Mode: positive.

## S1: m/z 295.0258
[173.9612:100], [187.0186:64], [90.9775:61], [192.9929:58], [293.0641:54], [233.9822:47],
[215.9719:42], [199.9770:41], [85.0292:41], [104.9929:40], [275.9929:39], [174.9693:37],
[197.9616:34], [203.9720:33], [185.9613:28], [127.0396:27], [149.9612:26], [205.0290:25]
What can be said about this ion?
Small ions: 127.0396 C6H7O3+, 85.0292 C4H5O2+. Retention time: 1.4 min.

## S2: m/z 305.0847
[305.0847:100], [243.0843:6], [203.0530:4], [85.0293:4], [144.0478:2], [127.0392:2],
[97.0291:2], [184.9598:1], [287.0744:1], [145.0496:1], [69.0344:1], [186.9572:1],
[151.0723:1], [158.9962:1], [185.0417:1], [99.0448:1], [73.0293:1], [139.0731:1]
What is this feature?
Best ion formula, uncertain: C10H18NaO9+. Another ion of the same compound would help confirm this. Retention time: 1.4 min.

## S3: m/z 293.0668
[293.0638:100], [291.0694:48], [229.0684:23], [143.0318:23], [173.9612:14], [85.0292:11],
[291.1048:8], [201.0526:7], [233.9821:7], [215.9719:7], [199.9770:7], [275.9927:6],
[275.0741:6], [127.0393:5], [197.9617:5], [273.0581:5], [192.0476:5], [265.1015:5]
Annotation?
Small ions: 85.0292 C4H5O2+. Retention time: 1.4 min.

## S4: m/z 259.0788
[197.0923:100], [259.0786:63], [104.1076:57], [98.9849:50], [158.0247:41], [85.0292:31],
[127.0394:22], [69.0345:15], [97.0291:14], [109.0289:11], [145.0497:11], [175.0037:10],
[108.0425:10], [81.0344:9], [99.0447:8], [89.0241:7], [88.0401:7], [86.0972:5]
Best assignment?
Small ions: 109.0289 C6H5O2+, 97.0291 C5H5O2+, 85.0292 C4H5O2+, 81.0344 C5H5O+, 69.0345 C4H5O+. Retention time: 1.5 min.

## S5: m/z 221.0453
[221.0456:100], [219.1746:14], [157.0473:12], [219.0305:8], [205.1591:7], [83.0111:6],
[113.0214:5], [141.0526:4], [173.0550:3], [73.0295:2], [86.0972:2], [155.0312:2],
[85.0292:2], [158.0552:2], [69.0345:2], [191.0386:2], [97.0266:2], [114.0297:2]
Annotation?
Small ions: 85.0292 C4H5O2+, 73.0295 C3H5O2+, 69.0345 C4H5O+. Retention time: 1.5 min.

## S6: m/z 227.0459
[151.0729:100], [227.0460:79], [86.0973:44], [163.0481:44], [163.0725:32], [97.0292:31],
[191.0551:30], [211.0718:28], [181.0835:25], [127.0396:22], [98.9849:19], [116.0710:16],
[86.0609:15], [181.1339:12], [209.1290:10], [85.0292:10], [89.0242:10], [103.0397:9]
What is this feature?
Small ions: 127.0396 C6H7O3+, 97.0292 C5H5O2+, 89.0242 C3H5O3+, 85.0292 C4H5O2+. Retention time: 1.5 min.

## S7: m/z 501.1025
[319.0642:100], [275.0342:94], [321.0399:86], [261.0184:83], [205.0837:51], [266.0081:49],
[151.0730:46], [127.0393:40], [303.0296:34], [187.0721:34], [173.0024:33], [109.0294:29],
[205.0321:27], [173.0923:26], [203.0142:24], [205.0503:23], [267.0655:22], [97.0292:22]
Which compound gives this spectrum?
Candidate ion formulas, none certain: C17H21N6O10S+, score 0.25. Neutral losses: C6H12O6 to 321.0399. Small ions: 173.0923 C7H13N2O3+, 109.0294 C6H5O2+, 97.0292 C5H5O2+. Retention time: 1.5 min.

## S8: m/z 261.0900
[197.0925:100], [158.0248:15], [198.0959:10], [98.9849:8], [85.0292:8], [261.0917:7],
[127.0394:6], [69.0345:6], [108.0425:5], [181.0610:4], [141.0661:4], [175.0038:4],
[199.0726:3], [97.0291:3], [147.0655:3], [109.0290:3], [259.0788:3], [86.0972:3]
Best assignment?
Peaks explained: 197.0925 C9H13N2O3+, 127.0394 C6H7O3+, 85.0292 C4H5O2+. Best ion formula, uncertain: C10H17N2O4S+. Retention time: 1.5 min.

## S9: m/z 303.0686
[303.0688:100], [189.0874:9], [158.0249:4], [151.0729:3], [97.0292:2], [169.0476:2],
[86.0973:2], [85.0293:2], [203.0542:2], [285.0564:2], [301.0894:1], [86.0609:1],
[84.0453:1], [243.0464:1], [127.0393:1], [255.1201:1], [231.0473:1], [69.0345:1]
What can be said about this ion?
Small ions: 97.0292 C5H5O2+, 86.0973 C5H12N+, 86.0609 C4H8NO+, 85.0293 C4H5O2+, 84.0453 C4H6NO+. Possible markers: 86.0973 (leucine or isoleucine immonium). Retention time: 1.5 min.

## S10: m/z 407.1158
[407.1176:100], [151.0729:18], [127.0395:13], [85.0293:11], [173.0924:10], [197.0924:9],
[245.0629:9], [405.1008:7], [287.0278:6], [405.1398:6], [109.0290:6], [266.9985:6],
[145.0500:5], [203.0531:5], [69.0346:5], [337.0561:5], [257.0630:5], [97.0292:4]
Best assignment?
C14H24NaO12+; most likely C14H24O12 as [M+Na]+. No structure assigned. Retention time: 1.5 min.

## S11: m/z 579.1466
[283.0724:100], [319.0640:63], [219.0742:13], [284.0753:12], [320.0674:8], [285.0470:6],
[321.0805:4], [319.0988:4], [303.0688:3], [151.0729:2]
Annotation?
Candidate ion formulas, none certain: C25H27N2O14+, score 0.09. Retention time: 1.5 min.

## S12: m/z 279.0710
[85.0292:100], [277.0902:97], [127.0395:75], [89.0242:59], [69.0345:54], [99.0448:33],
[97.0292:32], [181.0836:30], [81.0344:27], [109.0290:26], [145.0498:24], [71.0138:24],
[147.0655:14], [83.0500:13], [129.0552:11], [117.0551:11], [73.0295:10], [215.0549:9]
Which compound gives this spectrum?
Fragment formulas: 127.0395 C6H7O3+, 85.0292 C4H5O2+. Best ion formula, uncertain: C10H15O9+. Retention time: 1.5 min.

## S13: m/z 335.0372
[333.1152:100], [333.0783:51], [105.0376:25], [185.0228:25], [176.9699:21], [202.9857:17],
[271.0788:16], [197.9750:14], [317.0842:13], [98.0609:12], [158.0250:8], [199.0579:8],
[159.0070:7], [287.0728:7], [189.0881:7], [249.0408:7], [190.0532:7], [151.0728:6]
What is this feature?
Best ion formula, uncertain: C10H16KO10+. Another ion of the same compound would help confirm this. Some main peaks are unassigned, so the spectrum may be mixed. Retention time: 1.5 min.

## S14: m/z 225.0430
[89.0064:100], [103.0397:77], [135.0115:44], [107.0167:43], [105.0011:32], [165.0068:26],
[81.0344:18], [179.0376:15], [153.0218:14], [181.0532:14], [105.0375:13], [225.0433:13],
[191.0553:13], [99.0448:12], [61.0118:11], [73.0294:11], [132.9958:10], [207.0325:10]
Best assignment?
Candidate ion formulas, none certain: C7H13O6S+, score 0.84. If right, neutral C7H12O6S, [M+H]+. Assuming C7H13O6S+: fragments: 135.0115 C4H7O3S+, 107.0167 C3H7O2S+, 105.0011 C3H5O2S+, 103.0397 C4H7O3+, 89.0064 C3H5OS+, 81.0344 C5H5O+. Neutral losses: H2O to 207.0325, H2S to 191.0553, CO2 to 181.0532, CH2O2 to 179.0376. Retention time: 1.5 min.

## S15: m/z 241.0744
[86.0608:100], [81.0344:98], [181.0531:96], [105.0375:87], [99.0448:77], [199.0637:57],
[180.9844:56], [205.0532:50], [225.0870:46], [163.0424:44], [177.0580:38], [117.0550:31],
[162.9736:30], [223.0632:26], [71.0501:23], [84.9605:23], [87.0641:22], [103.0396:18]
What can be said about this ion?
Neutral losses: 2 H2O to 205.0532, C2H2O to 199.0637, C2H4O2 to 181.0531, CH2O2 + H2O to 177.0580. Small ions: 117.0550 C5H9O3+, 99.0448 C5H7O2+, 86.0608 C4H8NO+, 81.0344 C5H5O+, 71.0501 C4H7O+. Retention time: 1.5 min.

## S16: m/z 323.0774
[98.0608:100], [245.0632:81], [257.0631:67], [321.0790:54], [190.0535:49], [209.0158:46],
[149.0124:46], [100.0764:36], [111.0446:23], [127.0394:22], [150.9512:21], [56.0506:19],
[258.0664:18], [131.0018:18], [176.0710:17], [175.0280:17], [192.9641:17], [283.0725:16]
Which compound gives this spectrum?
Small ions: 127.0394 C6H7O3+, 111.0446 C6H7O2+, 100.0764 C5H10NO+, 98.0608 C5H8NO+. Retention time: 1.5 min.

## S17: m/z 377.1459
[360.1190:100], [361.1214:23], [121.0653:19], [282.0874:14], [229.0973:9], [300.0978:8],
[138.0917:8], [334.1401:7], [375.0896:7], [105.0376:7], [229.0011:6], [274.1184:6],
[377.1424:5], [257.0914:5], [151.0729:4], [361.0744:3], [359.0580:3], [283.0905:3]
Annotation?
Best ion formula, uncertain: C17H21N4O6+. This scan alone may not settle the call. Retention time: 1.6 min.

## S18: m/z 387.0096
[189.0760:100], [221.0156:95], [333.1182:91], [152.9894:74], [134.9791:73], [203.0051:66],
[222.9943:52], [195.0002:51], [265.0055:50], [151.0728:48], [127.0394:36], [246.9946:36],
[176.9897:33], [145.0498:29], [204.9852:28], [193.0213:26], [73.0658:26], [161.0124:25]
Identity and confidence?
Small ions: 127.0394 C6H7O3+, 73.0658 C4H9O+. Retention time: 1.6 min.

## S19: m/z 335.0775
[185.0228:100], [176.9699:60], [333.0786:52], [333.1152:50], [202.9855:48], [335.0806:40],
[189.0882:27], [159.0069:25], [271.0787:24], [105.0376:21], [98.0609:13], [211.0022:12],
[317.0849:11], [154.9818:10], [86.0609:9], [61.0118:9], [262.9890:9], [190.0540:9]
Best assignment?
Small ions: 98.0609 C5H8NO+, 86.0609 C4H8NO+. Retention time: 1.6 min.

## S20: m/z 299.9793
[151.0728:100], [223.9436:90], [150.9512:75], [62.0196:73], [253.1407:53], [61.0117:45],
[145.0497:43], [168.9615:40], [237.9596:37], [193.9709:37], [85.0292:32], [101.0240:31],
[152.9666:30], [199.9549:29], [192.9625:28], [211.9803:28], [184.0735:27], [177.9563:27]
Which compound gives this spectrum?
Small ions: 85.0292 C4H5O2+. Retention time: 1.6 min.

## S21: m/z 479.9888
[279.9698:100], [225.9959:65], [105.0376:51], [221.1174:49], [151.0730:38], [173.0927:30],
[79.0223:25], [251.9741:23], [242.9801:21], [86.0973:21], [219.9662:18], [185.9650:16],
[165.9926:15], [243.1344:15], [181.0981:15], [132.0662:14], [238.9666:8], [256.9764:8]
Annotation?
Small ions: 173.0927 C7H13N2O3+, 132.0662 C5H10NO3+, 86.0973 C5H12N+. Possible markers: 86.0973 (leucine or isoleucine immonium). Retention time: 1.6 min.

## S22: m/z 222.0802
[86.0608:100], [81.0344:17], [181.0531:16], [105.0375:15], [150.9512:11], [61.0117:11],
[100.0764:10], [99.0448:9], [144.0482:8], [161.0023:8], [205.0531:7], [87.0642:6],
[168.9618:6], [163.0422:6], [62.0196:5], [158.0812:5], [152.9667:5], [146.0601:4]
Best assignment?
Candidate ion formulas, none certain: C8H16NO4S+, score 0.47. Small ions: 100.0764 C5H10NO+, 99.0448 C5H7O2+, 86.0608 C4H8NO+. Retention time: 1.6 min.

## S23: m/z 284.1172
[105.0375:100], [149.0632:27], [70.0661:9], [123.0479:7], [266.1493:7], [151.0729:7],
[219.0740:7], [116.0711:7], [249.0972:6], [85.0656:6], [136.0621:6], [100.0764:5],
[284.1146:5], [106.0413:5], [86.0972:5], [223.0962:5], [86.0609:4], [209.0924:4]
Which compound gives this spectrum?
Small ions: 116.0711 C5H10NO2+, 100.0764 C5H10NO+, 85.0656 C5H9O+, 70.0661 C4H8N+. Retention time: 1.6 min.

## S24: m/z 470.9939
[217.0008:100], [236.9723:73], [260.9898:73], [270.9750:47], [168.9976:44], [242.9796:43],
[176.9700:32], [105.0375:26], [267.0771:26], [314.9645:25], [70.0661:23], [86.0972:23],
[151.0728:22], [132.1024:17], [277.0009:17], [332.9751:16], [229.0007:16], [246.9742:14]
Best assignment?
Small ions: 132.1024 C6H14NO2+, 86.0972 C5H12N+, 70.0661 C4H8N+. Possible markers: 86.0972 (leucine or isoleucine immonium), 70.0661 (proline immonium). Retention time: 1.6 min.

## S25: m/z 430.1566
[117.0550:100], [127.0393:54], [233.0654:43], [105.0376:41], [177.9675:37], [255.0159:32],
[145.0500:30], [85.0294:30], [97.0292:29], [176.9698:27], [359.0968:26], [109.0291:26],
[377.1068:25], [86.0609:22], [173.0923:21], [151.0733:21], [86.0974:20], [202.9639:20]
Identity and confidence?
Small ions: 117.0550 C5H9O3+, 109.0291 C6H5O2+, 97.0292 C5H5O2+, 86.0609 C4H8NO+, 85.0294 C4H5O2+. Retention time: 1.6 min.

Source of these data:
Organism: Fusarium fujikuroi
MS platform: Q Exactive
Sample: medium: low-nitrogen ICI medium (6 mM NH4NO3); material: culture extract; treatment: conditioned medium of R. solanacearum GMI1000 (ralsolamycin producer)
Data set: Fusarium
Accession: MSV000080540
